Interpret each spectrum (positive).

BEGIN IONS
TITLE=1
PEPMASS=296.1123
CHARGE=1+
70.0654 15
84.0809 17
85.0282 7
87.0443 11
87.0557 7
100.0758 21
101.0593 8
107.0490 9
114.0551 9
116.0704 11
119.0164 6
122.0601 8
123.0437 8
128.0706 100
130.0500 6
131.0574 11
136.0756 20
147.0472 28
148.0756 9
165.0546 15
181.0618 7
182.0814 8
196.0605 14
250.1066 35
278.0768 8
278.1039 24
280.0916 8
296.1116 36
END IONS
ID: C14H18NO6+; most likely C14H17NO6 as [M+H]+. No structure assigned. Confidence 0.75. Retention time: 26 s.
Peaks: 70.0654 = C4H8N+; 84.0809 = C5H10N+; 85.0282 = C4H5O2+; 87.0443 = C4H7O2+; 100.0758 = C5H10NO+ (loss of C9H8O5); 101.0593 = C5H9O2+ (loss of C9H9NO4); 107.0490 = C7H7O+ (loss of C7H11NO5); 114.0551 = C5H8NO2+ (loss of C9H10O4); 116.0704 = C5H10NO2+ (loss of C9H8O4); 122.0601 = C7H8NO+ (loss of C7H10O5); 123.0437 = C7H7O2+ (loss of C7H11NO4); 128.0706 = C6H10NO2+ (loss of C8H8O4); 130.0500 = C5H8NO3+ (loss of C9H10O3); 136.0756 = C8H10NO+ (loss of C6H8O5); 148.0756 = C9H10NO+ (loss of C5H8O5); 165.0546 = C9H9O3+ (loss of C5H9NO3); 182.0814 = C9H12NO3+ (loss of C5H6O3); 196.0605 = C9H10NO4+ (loss of C5H8O2); 250.1066 = C13H16NO4+ (loss of CH2O2); 296.1116 = C14H18NO6+ precursor

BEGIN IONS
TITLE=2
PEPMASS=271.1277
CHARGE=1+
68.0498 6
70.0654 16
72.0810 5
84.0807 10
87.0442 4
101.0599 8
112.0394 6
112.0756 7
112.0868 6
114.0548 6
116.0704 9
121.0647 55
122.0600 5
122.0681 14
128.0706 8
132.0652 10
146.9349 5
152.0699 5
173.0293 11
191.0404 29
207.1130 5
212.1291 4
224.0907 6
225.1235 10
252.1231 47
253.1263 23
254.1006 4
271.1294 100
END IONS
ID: C12H19N2O5+; most likely C12H18N2O5 as [M+H]+. No structure assigned. Likely class: Carboxylic acids and derivatives. A better scan would help confirm this. Confidence 0.74. Retention time: 26 s.
Peaks: 68.0498 = C4H6N+; 70.0654 = C4H8N+; 72.0810 = C4H10N+ (loss of C8H9NO5); 84.0807 = C5H10N+ (loss of C7H9NO5); 87.0442 = C4H7O2+ (loss of C8H12N2O3); 101.0599 = C5H9O2+ (loss of C7H10N2O3); 112.0394 = C5H6NO2+ (loss of C7H13NO3); 112.0756 = C6H10NO+ (loss of C6H9NO4); 114.0548 = C5H8NO2+ (loss of C7H11NO3); 116.0704 = C5H10NO2+ (loss of C7H9NO3); 121.0647 = C8H9O+ (loss of C4H10N2O4); 122.0600 = C7H8NO+ (loss of C5H11NO4); 128.0706 = C6H10NO2+ (loss of C6H9NO3); 132.0652 = C5H10NO3+ (loss of C7H9NO2); 152.0699 = C8H10NO2+ (loss of C4H9NO3); 207.1130 = C11H15N2O2+ (loss of CH2O2 + H2O); 212.1291 = C11H18NO3+ (loss of CHNO2); 225.1235 = C11H17N2O3+ (loss of CH2O2); 271.1294 = C12H19N2O5+ precursor

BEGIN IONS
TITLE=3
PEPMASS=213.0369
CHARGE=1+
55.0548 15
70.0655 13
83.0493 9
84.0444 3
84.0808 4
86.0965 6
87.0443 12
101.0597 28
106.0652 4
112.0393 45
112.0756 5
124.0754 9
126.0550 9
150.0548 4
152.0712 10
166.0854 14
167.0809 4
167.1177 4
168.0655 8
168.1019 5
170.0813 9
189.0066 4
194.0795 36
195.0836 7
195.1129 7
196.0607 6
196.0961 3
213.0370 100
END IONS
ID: Low-mass fragments fit 101.0597 C5H9O2+, 87.0443 C4H7O2+, 83.0493 C5H7O+. No formula scored well. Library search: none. Retention time: 27 s.

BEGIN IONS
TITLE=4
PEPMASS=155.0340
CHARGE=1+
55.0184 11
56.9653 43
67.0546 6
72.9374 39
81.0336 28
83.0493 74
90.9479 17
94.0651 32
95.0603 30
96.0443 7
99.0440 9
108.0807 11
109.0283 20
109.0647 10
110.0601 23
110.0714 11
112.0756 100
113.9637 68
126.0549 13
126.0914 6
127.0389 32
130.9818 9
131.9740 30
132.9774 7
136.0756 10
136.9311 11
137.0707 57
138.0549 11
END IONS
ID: The ion is C7H7O4+. Some main peaks are unassigned, so the spectrum may be mixed. Retention time: 28 s.

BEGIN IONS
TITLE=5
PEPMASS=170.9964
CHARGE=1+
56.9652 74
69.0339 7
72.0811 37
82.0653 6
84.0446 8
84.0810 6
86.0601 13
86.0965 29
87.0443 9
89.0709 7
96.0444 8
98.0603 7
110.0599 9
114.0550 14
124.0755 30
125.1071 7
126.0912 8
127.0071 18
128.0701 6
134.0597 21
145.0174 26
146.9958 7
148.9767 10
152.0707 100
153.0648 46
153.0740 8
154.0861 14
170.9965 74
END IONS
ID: Losses from the precursor: CO2 to 127.0071. No formula scored well. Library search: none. Retention time: 28 s.

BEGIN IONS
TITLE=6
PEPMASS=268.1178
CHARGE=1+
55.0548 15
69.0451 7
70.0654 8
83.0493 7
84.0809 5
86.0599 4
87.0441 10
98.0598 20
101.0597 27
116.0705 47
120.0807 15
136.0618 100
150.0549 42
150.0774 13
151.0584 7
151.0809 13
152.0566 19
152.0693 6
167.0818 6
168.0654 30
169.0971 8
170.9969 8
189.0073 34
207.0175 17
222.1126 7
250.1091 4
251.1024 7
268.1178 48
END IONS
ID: C13H18NO5+; most likely C13H17NO5 as [M+H]+. No structure assigned. Confidence 0.73. Retention time: 29 s.
Peaks: 55.0548 = C4H7+; 70.0654 = C4H8N+ (loss of C9H10O5); 83.0493 = C5H7O+ (loss of C8H11NO4); 84.0809 = C5H10N+ (loss of C8H8O5); 86.0599 = C4H8NO+ (loss of C9H10O4); 87.0441 = C4H7O2+ (loss of C9H11NO3); 98.0598 = C5H8NO+ (loss of C8H10O4); 101.0597 = C5H9O2+ (loss of C8H9NO3); 116.0705 = C5H10NO2+ (loss of C8H8O3); 120.0807 = C8H10N+ (loss of C5H8O5); 150.0549 = C8H8NO2+ (loss of C5H10O3); 168.0654 = C8H10NO3+ (loss of C5H8O2); 222.1126 = C12H16NO3+ (loss of CH2O2); 268.1178 = C13H18NO5+ precursor

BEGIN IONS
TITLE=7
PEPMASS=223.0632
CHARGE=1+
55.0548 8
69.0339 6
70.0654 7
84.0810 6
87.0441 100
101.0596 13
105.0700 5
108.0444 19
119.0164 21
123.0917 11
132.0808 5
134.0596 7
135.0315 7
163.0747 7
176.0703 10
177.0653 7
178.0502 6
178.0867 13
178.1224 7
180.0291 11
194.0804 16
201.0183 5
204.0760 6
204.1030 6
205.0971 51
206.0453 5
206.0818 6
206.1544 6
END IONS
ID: Low-mass fragments fit 134.0596 C8H8NO+, 132.0808 C9H10N+, 123.0917 C7H11N2+, 108.0444 C6H6NO+, 105.0700 C8H9+, 101.0596 C5H9O2+, 87.0441 C4H7O2+, 84.0810 C5H10N+, 70.0654 C4H8N+, 69.0339 C4H5O+. No formula scored well. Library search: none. Retention time: 30 s.

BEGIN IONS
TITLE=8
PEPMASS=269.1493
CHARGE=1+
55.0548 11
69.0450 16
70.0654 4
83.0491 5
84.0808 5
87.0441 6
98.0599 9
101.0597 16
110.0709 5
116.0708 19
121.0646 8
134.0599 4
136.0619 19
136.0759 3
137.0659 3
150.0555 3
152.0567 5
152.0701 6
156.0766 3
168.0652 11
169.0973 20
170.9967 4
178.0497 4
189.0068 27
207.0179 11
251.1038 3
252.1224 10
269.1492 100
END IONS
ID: Tentative composition C13H21N2O4+. A better scan would help confirm this. Confidence 0.79. Retention time: 31 s.
Peaks: 55.0548 = C4H7+; 69.0450 = C3H5N2+; 70.0654 = C4H8N+ (loss of C9H13NO4); 83.0491 = C5H7O+ (loss of C8H14N2O3); 84.0808 = C5H10N+ (loss of C8H11NO4); 87.0441 = C4H7O2+ (loss of C9H14N2O2); 98.0599 = C5H8NO+ (loss of C8H13NO3); 101.0597 = C5H9O2+ (loss of C8H12N2O2); 116.0708 = C5H10NO2+ (loss of C8H11NO2); 121.0646 = C8H9O+ (loss of C5H12N2O3); 134.0599 = C8H8NO+ (loss of C5H13NO3); 136.0759 = C8H10NO+ (loss of C5H11NO3); 150.0555 = C8H8NO2+ (loss of C5H13NO2); 152.0701 = C8H10NO2+ (loss of C5H11NO2); 168.0652 = C8H10NO3+ (loss of C5H11NO); 169.0973 = C8H13N2O2+ (loss of C5H8O2); 252.1224 = C13H18NO4+ (loss of NH3); 269.1492 = C13H21N2O4+ precursor

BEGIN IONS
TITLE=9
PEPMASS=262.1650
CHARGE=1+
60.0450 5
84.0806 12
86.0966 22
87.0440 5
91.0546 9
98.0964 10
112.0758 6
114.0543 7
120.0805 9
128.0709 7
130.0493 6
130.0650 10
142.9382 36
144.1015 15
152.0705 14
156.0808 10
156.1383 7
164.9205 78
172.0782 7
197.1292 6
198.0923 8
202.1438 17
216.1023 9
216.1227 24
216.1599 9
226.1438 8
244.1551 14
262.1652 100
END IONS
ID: Tentative composition C12H24NO5+. Confidence 0.57. Retention time: 32 s.
Peaks: 60.0450 = C2H6NO+; 84.0806 = C5H10N+ (loss of C7H14O5); 86.0966 = C5H12N+ (loss of C7H12O5); 87.0440 = C4H7O2+ (loss of C8H17NO3); 91.0546 = C7H7+ (loss of C5H17NO5); 98.0964 = C6H12N+ (loss of C6H12O5); 112.0758 = C6H10NO+ (loss of C6H14O4); 114.0543 = C5H8NO2+ (loss of C7H16O3); 120.0805 = C8H10N+ (loss of C4H14O5); 128.0709 = C6H10NO2+ (loss of C6H14O3); 130.0493 = C5H8NO3+ (loss of C7H16O2); 130.0650 = C9H8N+ (loss of C3H16O5); 144.1015 = C7H14NO2+ (loss of C5H10O3); 156.1383 = C9H18NO+ (loss of C3H6O4); 202.1438 = C10H20NO3+ (loss of C2H4O2); 216.1227 = C10H18NO4+ (loss of C2H6O); 216.1599 = C11H22NO3+ (loss of CH2O2); 226.1438 = C12H20NO3+ (loss of 2 H2O); 244.1551 = C12H22NO4+ (loss of H2O); 262.1652 = C12H24NO5+ precursor

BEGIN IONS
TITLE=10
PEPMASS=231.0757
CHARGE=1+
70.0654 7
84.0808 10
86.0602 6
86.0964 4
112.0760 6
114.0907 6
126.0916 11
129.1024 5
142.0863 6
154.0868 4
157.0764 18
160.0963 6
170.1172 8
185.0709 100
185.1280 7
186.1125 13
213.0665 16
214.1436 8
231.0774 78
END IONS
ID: C12H11N2O3+; most likely C12H10N2O3 as [M+H]+. No structure assigned. Confidence 0.78. Retention time: 32 s.
Chance of each structure for C12H10N2O3 [M+H]+: O=C1NC(C(=O)O)Cc2c[nH]c3cccc1c23 (0.14); O=C1NC(C(=O)O)Cc2c1[nH]c1ccccc21 (0.11); none of these (0.75)
Peaks: 157.0764 = C10H9N2+ (loss of C2H2O3); 185.0709 = C11H9N2O+ (loss of CH2O2); 213.0665 = C12H9N2O2+ (loss of H2O); 231.0774 = C12H11N2O3+ precursor

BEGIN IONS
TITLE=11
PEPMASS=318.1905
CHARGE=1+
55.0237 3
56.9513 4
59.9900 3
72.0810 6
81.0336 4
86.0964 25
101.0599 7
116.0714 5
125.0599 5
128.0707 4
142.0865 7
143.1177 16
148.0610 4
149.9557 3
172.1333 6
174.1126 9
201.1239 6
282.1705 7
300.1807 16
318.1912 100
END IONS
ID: Tentative composition C15H28NO6+. A better scan would help confirm this. Confidence 0.82. Retention time: 32 s.
Chance of each structure for C15H27NO6 [M+H]+: CC(C)C(O)(C(=O)OCC1CC[N+]2([O-])CCC(O)C12)C(C)O (0.17); CC(C)C(O)(C(=O)OC1CC[N+]2([O-])CCC(CO)C12)C(C)O (0.11); none of these (0.72)
Peaks: 72.0810 = C4H10N+; 81.0336 = C5H5O+; 86.0964 = C5H12N+; 101.0599 = C5H9O2+; 116.0714 = C5H10NO2+; 125.0599 = C7H9O2+ (loss of C8H19NO4); 128.0707 = C6H10NO2+ (loss of C9H18O4); 142.0865 = C7H12NO2+ (loss of C8H16O4); 148.0610 = C5H10NO4+ (loss of C10H18O2); 172.1333 = C9H18NO2+ (loss of C6H10O4); 174.1126 = C8H16NO3+ (loss of C7H12O3); 282.1705 = C15H24NO4+ (loss of 2 H2O); 300.1807 = C15H26NO5+ (loss of H2O); 318.1912 = C15H28NO6+ precursor

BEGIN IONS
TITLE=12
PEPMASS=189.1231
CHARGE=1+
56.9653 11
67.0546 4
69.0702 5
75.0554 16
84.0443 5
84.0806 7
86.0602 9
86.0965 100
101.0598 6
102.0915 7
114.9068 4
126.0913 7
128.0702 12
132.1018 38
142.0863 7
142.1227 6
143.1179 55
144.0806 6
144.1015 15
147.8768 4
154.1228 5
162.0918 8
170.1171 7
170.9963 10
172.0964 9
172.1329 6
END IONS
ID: Tentatively Gly-Ile, CCC(C)C(NC(=O)CN)C(=O)O or a related isomer (C8H16N2O3, [M+H]+). Likely class: Carboxylic acids and derivatives. Confidence 0.54. Retention time: 33 s.
Chance of each structure for C8H16N2O3 [M+H]+: Gly-Ile, CCC(C)C(NC(=O)CN)C(=O)O (0.54); Gly-Leu, CC(C)CC(NC(=O)CN)C(=O)O (0.06); none of these (0.40)
Peaks: 67.0546 = C5H7+ (loss of C3H10N2O3); 69.0702 = C5H9+ (loss of C3H8N2O3); 75.0554 = C2H7N2O+ (loss of C6H10O2); 84.0443 = C4H6NO+ (loss of C4H11NO2); 84.0806 = C5H10N+ (loss of C3H7NO3); 86.0602 = C4H8NO+ (loss of C4H9NO2); 86.0965 = C5H12N+ (loss of C3H5NO3); 101.0598 = C5H9O2+ (loss of C3H8N2O); 102.0915 = C5H12NO+ (loss of C3H5NO2); 126.0913 = C7H12NO+ (loss of CH5NO2); 128.0702 = C6H10NO2+ (loss of C2H7NO); 132.1018 = C6H14NO2+ (loss of C2H3NO); 142.0863 = C7H12NO2+ (loss of CH5NO); 143.1179 = C7H15N2O+ (loss of CH2O2); 144.1015 = C7H14NO2+ (loss of CH3NO); 172.0964 = C8H14NO3+ (loss of NH3)

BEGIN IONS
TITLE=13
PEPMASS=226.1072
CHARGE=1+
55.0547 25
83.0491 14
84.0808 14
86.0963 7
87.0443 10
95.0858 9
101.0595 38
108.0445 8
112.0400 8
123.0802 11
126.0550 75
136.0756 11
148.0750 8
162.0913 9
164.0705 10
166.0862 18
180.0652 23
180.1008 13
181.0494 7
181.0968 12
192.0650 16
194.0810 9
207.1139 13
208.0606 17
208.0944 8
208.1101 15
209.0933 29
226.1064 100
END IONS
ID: C11H16NO4+; most likely C11H15NO4 as [M+H]+. No structure assigned. Confidence 0.84. Retention time: 34 s.
Peaks: 55.0547 = C4H7+ (loss of C7H9NO4); 83.0491 = C5H7O+ (loss of C6H9NO3); 84.0808 = C5H10N+ (loss of C6H6O4); 86.0963 = C5H12N+ (loss of C6H4O4); 87.0443 = C4H7O2+ (loss of C7H9NO2); 95.0858 = C7H11+ (loss of C4H5NO4); 101.0595 = C5H9O2+ (loss of C6H7NO2); 108.0445 = C6H6NO+ (loss of C5H10O3); 112.0400 = C5H6NO2+ (loss of C6H10O2); 123.0802 = C8H11O+ (loss of C3H5NO3); 126.0550 = C6H8NO2+ (loss of C5H8O2); 136.0756 = C8H10NO+ (loss of C3H6O3); 148.0750 = C9H10NO+ (loss of C2H6O3); 162.0913 = C10H12NO+ (loss of CH2O2 + H2O); 164.0705 = C9H10NO2+ (loss of C2H6O2); 166.0862 = C9H12NO2+ (loss of C2H4O2); 180.0652 = C9H10NO3+ (loss of C2H6O); 181.0494 = C9H9O4+ (loss of C2H7N); 192.0650 = C10H10NO3+ (loss of CH6O); 194.0810 = C10H12NO3+ (loss of CH4O); 226.1064 = C11H16NO4+ precursor

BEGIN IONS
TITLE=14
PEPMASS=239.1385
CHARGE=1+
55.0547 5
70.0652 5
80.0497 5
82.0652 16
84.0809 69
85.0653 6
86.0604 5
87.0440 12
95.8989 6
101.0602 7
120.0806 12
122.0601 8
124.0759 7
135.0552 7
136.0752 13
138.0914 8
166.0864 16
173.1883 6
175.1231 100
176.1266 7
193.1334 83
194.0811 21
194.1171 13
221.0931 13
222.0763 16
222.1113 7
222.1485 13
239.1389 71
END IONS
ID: Tentative composition C12H19N2O3+. Confidence 0.70. Retention time: 34 s.
Peaks: 55.0547 = C4H7+ (loss of C8H12N2O3); 70.0652 = C4H8N+ (loss of C8H11NO3); 80.0497 = C5H6N+ (loss of C7H13NO3); 82.0652 = C5H8N+ (loss of C7H11NO3); 84.0809 = C5H10N+ (loss of C7H9NO3); 85.0653 = C5H9O+ (loss of C7H10N2O2); 86.0604 = C4H8NO+ (loss of C8H11NO2); 87.0440 = C4H7O2+ (loss of C8H12N2O); 101.0602 = C5H9O2+ (loss of C7H10N2O); 120.0806 = C8H10N+ (loss of C4H9NO3); 122.0601 = C7H8NO+ (loss of C5H11NO2); 124.0759 = C7H10NO+ (loss of C5H9NO2); 135.0552 = C7H7N2O+ (loss of C5H12O2); 136.0752 = C8H10NO+ (loss of C4H9NO2); 138.0914 = C8H12NO+ (loss of C4H7NO2); 166.0864 = C9H12NO2+ (loss of C3H7NO); 175.1231 = C11H15N2+ (loss of CH2O2 + H2O); 193.1334 = C11H17N2O+ (loss of CH2O2); 194.0811 = C10H12NO3+ (loss of C2H7N); 194.1171 = C11H16NO2+ (loss of CH3NO); 239.1389 = C12H19N2O3+ precursor

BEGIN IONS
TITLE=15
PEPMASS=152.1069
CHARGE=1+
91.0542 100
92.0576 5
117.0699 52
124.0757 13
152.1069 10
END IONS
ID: Likely Phenylalaninol, NC(CO)Cc1ccccc1 (C9H13NO, [M+H]+). Likely class: Benzene and substituted derivatives. Confidence 0.77. Retention time: 36 s.
Chance of each structure for C9H13NO [M+H]+: Phenylalaninol, NC(CO)Cc1ccccc1 (0.77); none of these (0.23)
Peaks: 91.0542 = C7H7+ benzyl/tropylium; 117.0699 = C9H9+ (loss of H2O + NH3); 124.0757 = C7H10NO+ (loss of C2H4); 152.1069 = C9H14NO+ precursor

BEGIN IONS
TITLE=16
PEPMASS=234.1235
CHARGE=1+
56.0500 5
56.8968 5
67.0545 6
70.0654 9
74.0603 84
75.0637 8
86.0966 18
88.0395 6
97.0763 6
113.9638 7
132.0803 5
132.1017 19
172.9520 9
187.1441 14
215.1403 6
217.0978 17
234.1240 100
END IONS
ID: Tentative composition C12H16N3O2+. A better scan would help confirm this. Confidence 0.80. Retention time: 38 s.
Peaks: 56.0500 = C3H6N+ (loss of C9H10N2O2); 67.0545 = C5H7+ (loss of C7H9N3O2); 70.0654 = C4H8N+ (loss of C8H8N2O2); 74.0603 = C3H8NO+ (loss of C9H8N2O); 86.0966 = C5H12N+ (loss of C7H4N2O2); 88.0395 = C3H6NO2+ (loss of C9H10N2); 97.0763 = C5H9N2+ (loss of C7H7NO2); 132.0803 = C9H10N+ (loss of C3H6N2O2); 217.0978 = C12H13N2O2+ (loss of NH3); 234.1240 = C12H16N3O2+ precursor

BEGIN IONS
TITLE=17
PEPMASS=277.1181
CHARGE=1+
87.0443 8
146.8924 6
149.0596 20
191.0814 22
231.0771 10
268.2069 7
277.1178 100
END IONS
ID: C14H17N2O4+; most likely C14H16N2O4 as [M+H]+. No structure assigned. A better scan would help confirm this. Confidence 0.80. Retention time: 39 s.
Chance of each structure for C14H16N2O4 [M+H]+: Oxagrelate, CCOC(=O)c1c(C)cc2c(CO)n[nH]c(=O)c2c1C (0.29); none of these (0.71)
Peaks: 87.0443 = C4H7O2+ (loss of C10H10N2O2); 149.0596 = C9H9O2+ (loss of C5H8N2O2); 191.0814 = C10H11N2O2+ (loss of C4H6O2); 231.0771 = C12H11N2O3+ (loss of C2H6O); 277.1178 = C14H17N2O4+ precursor

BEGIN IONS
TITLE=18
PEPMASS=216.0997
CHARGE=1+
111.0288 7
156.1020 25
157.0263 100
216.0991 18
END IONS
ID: C11H15NNaO2+; most likely C11H15NO2 as [M+Na]+. No structure assigned. Confidence 0.85. Retention time: 56 s.
Peaks: 156.1020 = C8H14NO2+ (loss of C3HNa); 157.0263 = C8H6NaO2+ (loss of C3H9N); 216.0991 = C11H15NNaO2+ precursor

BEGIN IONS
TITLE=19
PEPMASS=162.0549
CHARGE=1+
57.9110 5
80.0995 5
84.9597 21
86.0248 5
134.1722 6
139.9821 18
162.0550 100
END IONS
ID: Tentative composition C9H8NO2+. Retention time: 66 s.

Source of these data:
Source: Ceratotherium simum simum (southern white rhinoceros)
Mass spectrometer: Q Exactive
Study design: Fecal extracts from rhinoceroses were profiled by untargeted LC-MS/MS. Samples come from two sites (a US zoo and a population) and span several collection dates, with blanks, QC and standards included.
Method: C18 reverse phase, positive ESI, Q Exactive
Health: healthy
Sex: female
Material: feces
Latitude and longitude as deposited: 32.88 N, 117.23 W
Extract: methanol-water (1:1)
Setting: zoo
Project: SD Zoo - Rhino fecal samples 2019
Repository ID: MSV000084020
